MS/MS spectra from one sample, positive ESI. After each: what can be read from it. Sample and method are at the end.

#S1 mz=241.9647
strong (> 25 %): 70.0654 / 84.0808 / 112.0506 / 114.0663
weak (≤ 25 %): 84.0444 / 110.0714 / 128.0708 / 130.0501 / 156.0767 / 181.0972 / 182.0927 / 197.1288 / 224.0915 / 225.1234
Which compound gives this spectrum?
No annotation. It comes off at 0.3 min.

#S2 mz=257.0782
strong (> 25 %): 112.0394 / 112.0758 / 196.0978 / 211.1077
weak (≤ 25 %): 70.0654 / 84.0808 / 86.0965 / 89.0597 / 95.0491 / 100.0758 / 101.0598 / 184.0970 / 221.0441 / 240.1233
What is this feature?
By mass alone: 112.0758 C6H10NO+, 112.0394 C5H6NO2+, 101.0598 C5H9O2+, 100.0758 C5H10NO+, 95.0491 C6H7O+, 89.0597 C4H9O2+, 86.0965 C5H12N+, 84.0808 C5H10N+, 70.0654 C4H8N+. It comes off at 1.1 min.

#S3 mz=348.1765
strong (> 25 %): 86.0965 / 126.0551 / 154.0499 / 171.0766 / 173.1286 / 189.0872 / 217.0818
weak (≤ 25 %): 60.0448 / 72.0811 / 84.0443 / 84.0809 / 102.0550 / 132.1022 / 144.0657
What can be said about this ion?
[M+H]+ of C14H25N3O7; a weak lead is Ser-Glu-Ile, CCC(C)C(NC(=O)C(CCC(=O)O)NC(=O)C(N)CO)C(=O)O or something close to it. It comes off at 0.9 min.
Ranked candidates for C14H25N3O7 [M+H]+: 24% Ser-Glu-Leu, CC(C)CC(NC(=O)C(CCC(=O)O)NC(=O)C(N)CO)C(=O)O; 7% Ser-Glu-Ile, CCC(C)C(NC(=O)C(CCC(=O)O)NC(=O)C(N)CO)C(=O)O; 69% other
Fragment ions: 60.0448 C2H6NO+; 72.0811 C4H10N+; 84.0443 C4H6NO+; 84.0809 C5H10N+; 86.0965 C5H12N+; 102.0550 C4H8NO2+; 126.0551 C6H8NO2+; 132.1022 C6H14NO2+; 144.0657 C6H10NO3+; 154.0499 C7H8NO3+; 171.0766 C7H11N2O3+; 173.1286 C8H17N2O2+; 189.0872 C7H13N2O4+; 217.0818 C8H13N2O5+

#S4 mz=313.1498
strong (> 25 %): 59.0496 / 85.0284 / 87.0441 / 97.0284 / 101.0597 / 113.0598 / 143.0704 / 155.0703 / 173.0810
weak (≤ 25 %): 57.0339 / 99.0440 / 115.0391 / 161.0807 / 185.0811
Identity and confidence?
By mass alone: 161.0807 C7H13O4+, 113.0598 C6H9O2+, 101.0597 C5H9O2+, 99.0440 C5H7O2+, 97.0284 C5H5O2+, 87.0441 C4H7O2+, 85.0284 C4H5O2+, 59.0496 C3H7O+, 57.0339 C3H5O+. Formula candidates: C13H21N4O5+ (score 0.09, explains 100%). It comes off at 0.4 min.

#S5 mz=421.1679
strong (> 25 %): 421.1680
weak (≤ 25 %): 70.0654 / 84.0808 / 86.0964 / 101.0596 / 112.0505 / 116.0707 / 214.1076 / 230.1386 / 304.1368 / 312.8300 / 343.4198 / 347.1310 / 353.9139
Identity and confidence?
By mass alone: 116.0707 C5H10NO2+, 112.0505 C4H6N3O+, 101.0596 C5H9O2+, 86.0964 C5H12N+, 84.0808 C5H10N+, 70.0654 C4H8N+. It comes off at 0.8 min.

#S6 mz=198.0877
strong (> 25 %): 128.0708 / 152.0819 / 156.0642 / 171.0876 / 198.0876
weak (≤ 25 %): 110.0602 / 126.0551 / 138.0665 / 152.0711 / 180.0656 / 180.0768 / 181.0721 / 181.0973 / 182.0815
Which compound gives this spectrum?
C8H12N3O3+; most likely C8H11N3O3 as [M+H]+. No structure assigned. It comes off at 0.4 min.

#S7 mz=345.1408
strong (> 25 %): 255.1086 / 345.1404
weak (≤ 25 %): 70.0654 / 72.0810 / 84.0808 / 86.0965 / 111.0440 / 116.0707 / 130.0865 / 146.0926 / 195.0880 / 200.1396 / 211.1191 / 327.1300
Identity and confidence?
Mass differences fit H2O to 327.1300. Formula candidates: C13H21N4O7+ (score 0.78, explains 96%). If right, neutral C13H20N4O7, [M+H]+. Under C13H21N4O7+: main product ions: 327.1300 C13H19N4O6+, 255.1086 C10H15N4O4+, 211.1191 C9H15N4O2+, 200.1396 C9H18N3O2+, 195.0880 C8H11N4O2+, 146.0926 C5H12N3O2+, 130.0865 C6H12NO2+, 116.0707 C5H10NO2+, 111.0440 C6H7O2+, 86.0965 C5H12N+, 84.0808 C5H10N+, 72.0810 C4H10N+, 70.0654 C4H8N+. It comes off at 0.5 min.

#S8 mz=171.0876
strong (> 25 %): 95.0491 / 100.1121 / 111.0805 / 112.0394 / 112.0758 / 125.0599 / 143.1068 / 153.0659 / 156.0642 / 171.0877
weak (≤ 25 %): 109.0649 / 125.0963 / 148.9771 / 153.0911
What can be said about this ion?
Tentative composition C6H11N4O2+. It comes off at 0.5 min.

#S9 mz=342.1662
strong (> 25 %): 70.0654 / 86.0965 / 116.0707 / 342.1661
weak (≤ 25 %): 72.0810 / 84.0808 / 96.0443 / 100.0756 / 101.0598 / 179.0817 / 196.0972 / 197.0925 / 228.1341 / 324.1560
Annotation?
Mass differences fit H2O to 324.1560. Formula candidates: C15H24N3O6+ (score 0.77, explains 96%). If right, neutral C15H23N3O6, [M+H]+. Under C15H24N3O6+: fragment formulas: 324.1560 C15H22N3O5+, 228.1341 C10H18N3O3+, 197.0925 C9H13N2O3+, 196.0972 C10H14NO3+, 179.0817 C9H11N2O2+, 116.0707 C5H10NO2+, 101.0598 C5H9O2+, 100.0756 C5H10NO+, 96.0443 C5H6NO+, 86.0965 C5H12N+, 84.0808 C5H10N+, 72.0810 C4H10N+, 70.0654 C4H8N+. It comes off at 0.7 min.

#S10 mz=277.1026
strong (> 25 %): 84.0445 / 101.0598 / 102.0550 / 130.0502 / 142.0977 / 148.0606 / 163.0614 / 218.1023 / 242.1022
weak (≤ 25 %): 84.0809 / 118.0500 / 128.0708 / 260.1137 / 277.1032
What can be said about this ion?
[M+H]+ of C10H16N2O7; probably .gamma.-Glutamyl-L-glutamic Acid, NC(CCC(=O)NC(CCC(=O)O)C(=O)O)C(=O)O or a near isomer. Likely class: Carboxylic acids and derivatives. It comes off at 0.3 min.
Ranked candidates for C10H16N2O7 [M+H]+: 35% .gamma.-Glutamyl-L-glutamic Acid, NC(CCC(=O)NC(CCC(=O)O)C(=O)O)C(=O)O; 4% Glu-glu, NC(CCC(=O)O)C(=O)NC(CCC(=O)O)C(=O)O; 61% other
Fragment ions: 84.0445 C4H6NO+; 84.0809 C5H10N+; 101.0598 C5H9O2+; 102.0550 C4H8NO2+; 118.0500 C4H8NO3+; 128.0708 C6H10NO2+; 130.0502 C5H8NO3+; 148.0606 C5H10NO4+; 218.1023 C9H16NO5+; 277.1032 C10H17N2O7+ (precursor)

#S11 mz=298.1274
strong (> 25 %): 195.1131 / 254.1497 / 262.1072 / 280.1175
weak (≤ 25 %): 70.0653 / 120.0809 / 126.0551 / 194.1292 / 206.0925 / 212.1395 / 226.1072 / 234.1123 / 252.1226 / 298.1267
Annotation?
C14H20NO6+; most likely C14H19NO6 as [M+H]+. No structure assigned. It comes off at 0.6 min.

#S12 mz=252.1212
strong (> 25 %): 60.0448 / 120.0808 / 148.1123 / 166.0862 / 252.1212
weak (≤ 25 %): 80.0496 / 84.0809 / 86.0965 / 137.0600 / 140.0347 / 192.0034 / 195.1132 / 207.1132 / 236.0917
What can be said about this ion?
By mass alone: 120.0808 C8H10N+, 86.0965 C5H12N+, 84.0809 C5H10N+, 80.0496 C5H6N+, 60.0448 C2H6NO+. It comes off at 0.8 min.

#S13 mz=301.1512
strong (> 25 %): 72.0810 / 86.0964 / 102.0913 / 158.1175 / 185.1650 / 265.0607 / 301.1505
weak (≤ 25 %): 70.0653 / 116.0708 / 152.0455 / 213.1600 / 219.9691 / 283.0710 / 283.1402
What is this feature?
Mass differences fit H2O to 283.1402. By mass alone: 158.1175 C8H16NO2+, 152.0455 C6H6N3O2+, 116.0708 C5H10NO2+, 102.0913 C5H12NO+, 86.0964 C5H12N+, 72.0810 C4H10N+, 70.0653 C4H8N+. Formula candidates: C12H21N4O5+ (score 0.28, explains 77%). It comes off at 0.8 min.

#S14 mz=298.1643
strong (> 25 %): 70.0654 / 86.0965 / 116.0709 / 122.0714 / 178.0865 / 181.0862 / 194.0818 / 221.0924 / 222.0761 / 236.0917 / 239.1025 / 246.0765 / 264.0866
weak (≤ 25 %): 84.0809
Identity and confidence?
By mass alone: 122.0714 C6H8N3+, 116.0709 C5H10NO2+, 86.0965 C5H12N+, 84.0809 C5H10N+, 70.0654 C4H8N+. It comes off at 0.9 min.

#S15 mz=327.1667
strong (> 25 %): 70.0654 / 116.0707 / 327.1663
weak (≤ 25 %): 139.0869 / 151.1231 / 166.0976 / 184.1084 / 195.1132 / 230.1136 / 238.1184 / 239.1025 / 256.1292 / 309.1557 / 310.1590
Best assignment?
C14H23N4O5+; most likely C14H22N4O5 as [M+H]+. No structure assigned. It comes off at 0.6 min.
Fragment ions: 70.0654 C4H8N+; 116.0707 C5H10NO2+; 139.0869 C7H11N2O+; 151.1231 C9H15N2+; 166.0976 C8H12N3O+; 184.1084 C8H14N3O2+; 195.1132 C10H15N2O2+; 230.1136 C9H16N3O4+; 238.1184 C11H16N3O3+; 239.1025 C11H15N2O4+; 256.1292 C11H18N3O4+; 309.1557 C14H21N4O4+; 327.1663 C14H23N4O5+ (precursor)

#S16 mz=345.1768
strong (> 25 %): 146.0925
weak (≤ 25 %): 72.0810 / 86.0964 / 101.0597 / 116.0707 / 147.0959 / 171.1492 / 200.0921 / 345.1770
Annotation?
Tentative composition C14H25N4O6+. This ion alone may not settle the call. It comes off at 0.4 min.
Fragment ions: 72.0810 C4H10N+; 86.0964 C5H12N+; 101.0597 C5H9O2+; 116.0707 C5H10NO2+; 146.0925 C5H12N3O2+; 171.1492 C9H19N2O+; 200.0921 C9H14NO4+; 345.1770 C14H25N4O6+ (precursor)

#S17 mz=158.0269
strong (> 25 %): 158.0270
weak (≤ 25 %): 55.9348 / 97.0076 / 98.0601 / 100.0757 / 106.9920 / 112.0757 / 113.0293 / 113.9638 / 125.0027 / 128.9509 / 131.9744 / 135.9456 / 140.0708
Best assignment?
Likely inorganic or metal-containing ion. It comes off at 0.6 min.

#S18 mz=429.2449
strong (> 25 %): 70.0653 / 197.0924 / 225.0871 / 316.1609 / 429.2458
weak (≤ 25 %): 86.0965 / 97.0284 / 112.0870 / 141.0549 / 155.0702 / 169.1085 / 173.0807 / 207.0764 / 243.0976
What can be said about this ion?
By mass alone: 173.0807 C8H13O4+, 169.1085 C7H13N4O+, 155.0702 C8H11O3+, 141.0549 C7H9O3+, 112.0870 C5H10N3+, 97.0284 C5H5O2+, 86.0965 C5H12N+, 70.0653 C4H8N+. It comes off at 1.1 min.

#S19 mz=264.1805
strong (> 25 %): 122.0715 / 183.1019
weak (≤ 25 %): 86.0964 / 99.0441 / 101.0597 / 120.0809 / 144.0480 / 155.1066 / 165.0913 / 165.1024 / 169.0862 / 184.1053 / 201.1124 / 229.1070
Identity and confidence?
Tentative composition C12H26NO5+. It comes off at 0.9 min.
Fragment ions: 86.0964 C5H12N+; 99.0441 C5H7O2+; 101.0597 C5H9O2+; 120.0809 C8H10N+; 155.1066 C9H15O2+; 165.0913 C10H13O2+; 169.0862 C9H13O3+; 183.1019 C10H15O3+; 201.1124 C10H17O4+

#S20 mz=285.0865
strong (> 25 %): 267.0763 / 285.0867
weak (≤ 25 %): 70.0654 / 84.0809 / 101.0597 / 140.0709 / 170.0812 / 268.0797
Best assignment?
Tentative composition C15H13N2O4+. A better scan would help confirm this. It comes off at 0.5 min.
Fragment ions: 267.0763 C15H11N2O3+; 285.0867 C15H13N2O4+ (precursor)

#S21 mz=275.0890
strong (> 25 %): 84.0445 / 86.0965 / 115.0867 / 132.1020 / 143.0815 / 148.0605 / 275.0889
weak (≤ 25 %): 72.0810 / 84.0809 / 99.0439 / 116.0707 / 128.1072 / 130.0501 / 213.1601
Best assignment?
By mass alone: 148.0605 C5H10NO4+, 143.0815 C6H11N2O2+, 132.1020 C6H14NO2+, 130.0501 C5H8NO3+, 128.1072 C7H14NO+, 116.0707 C5H10NO2+, 115.0867 C5H11N2O+, 99.0439 C5H7O2+, 86.0965 C5H12N+, 84.0809 C5H10N+, 84.0445 C4H6NO+, 72.0810 C4H10N+. It comes off at 0.9 min.

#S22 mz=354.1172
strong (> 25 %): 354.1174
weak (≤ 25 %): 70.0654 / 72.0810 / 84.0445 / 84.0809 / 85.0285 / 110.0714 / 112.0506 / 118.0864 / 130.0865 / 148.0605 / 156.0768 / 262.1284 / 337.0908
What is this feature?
C12H21KN5O5+; most likely C12H21N5O5 as [M+K]+. No structure assigned. This ion alone may not settle the call. It comes off at 0.3 min.
Fragment ions: 70.0654 C4H8N+; 72.0810 C4H10N+; 84.0445 C4H6NO+; 84.0809 C5H10N+; 85.0285 C4H5O2+; 110.0714 C5H8N3+; 112.0506 C4H6N3O+; 118.0864 C5H12NO2+; 130.0865 C6H12NO2+; 148.0605 C5H10NO4+; 156.0768 C6H10N3O2+; 337.0908 C12H18KN4O5+; 354.1174 C12H21KN5O5+ (precursor)

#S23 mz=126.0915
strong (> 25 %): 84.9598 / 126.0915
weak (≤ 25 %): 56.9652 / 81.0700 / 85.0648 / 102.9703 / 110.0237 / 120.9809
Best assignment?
The ion is C7H12NO+. Much of the strong signal is not assigned to this ion. It comes off at 0.6 min.

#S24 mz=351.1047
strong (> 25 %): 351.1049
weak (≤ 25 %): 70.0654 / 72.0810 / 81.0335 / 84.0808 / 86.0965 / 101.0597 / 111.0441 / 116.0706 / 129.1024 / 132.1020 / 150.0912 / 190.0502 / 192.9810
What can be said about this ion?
By mass alone: 150.0912 C9H12NO+, 132.1020 C6H14NO2+, 129.1024 C6H13N2O+, 116.0706 C5H10NO2+, 111.0441 C6H7O2+, 101.0597 C5H9O2+, 86.0965 C5H12N+, 84.0808 C5H10N+, 81.0335 C5H5O+, 72.0810 C4H10N+, 70.0654 C4H8N+. Formula candidates: C13H15N6O6+ (score 0.13, explains 96%). It comes off at 0.4 min.

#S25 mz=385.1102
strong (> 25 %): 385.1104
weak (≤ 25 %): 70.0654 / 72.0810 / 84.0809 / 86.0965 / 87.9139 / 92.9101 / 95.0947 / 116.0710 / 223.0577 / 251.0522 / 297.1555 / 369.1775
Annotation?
Mass differences fit C6H10O5 to 223.0577. By mass alone: 116.0710 C5H10NO2+, 86.0965 C5H12N+, 84.0809 C5H10N+, 72.0810 C4H10N+, 70.0654 C4H8N+. It comes off at 1.2 min.

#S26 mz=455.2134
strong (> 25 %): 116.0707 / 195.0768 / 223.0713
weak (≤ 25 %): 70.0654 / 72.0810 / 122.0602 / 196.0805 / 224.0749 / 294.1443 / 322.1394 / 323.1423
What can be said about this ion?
By mass alone: 116.0707 C5H10NO2+, 72.0810 C4H10N+, 70.0654 C4H8N+. Formula candidates: C20H31N4O8+ (score 0.15, explains 80%). It comes off at 1.1 min.

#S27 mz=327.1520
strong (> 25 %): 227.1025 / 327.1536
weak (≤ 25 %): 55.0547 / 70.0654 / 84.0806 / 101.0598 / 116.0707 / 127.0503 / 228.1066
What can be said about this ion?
By mass alone: 127.0503 C5H7N2O2+, 116.0707 C5H10NO2+, 101.0598 C5H9O2+, 84.0806 C5H10N+, 70.0654 C4H8N+, 55.0547 C4H7+. It comes off at 0.7 min.

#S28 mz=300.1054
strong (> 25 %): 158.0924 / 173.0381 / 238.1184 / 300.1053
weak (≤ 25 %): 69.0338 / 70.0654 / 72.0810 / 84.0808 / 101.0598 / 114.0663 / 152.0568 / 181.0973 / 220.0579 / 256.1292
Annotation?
Tentative composition C11H19NNaO7+. This ion alone may not settle the call. It comes off at 0.5 min.

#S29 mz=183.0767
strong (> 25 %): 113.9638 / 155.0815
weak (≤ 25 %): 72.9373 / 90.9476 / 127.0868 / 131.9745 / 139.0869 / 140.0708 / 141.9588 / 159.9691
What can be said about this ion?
Tentative composition C8H11N2O3+. This ion alone may not settle the call. Much of the strong signal is not assigned to this ion. It comes off at 0.8 min.

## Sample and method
Organism: Homo sapiens
Instrument: Q Exactive
Study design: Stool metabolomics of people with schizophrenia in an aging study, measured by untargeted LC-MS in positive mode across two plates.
Method: positive mode, Q Exactive
Material: stool
Clinical group: schizophrenia
Data set: Schizophrenia and aging study
Accession: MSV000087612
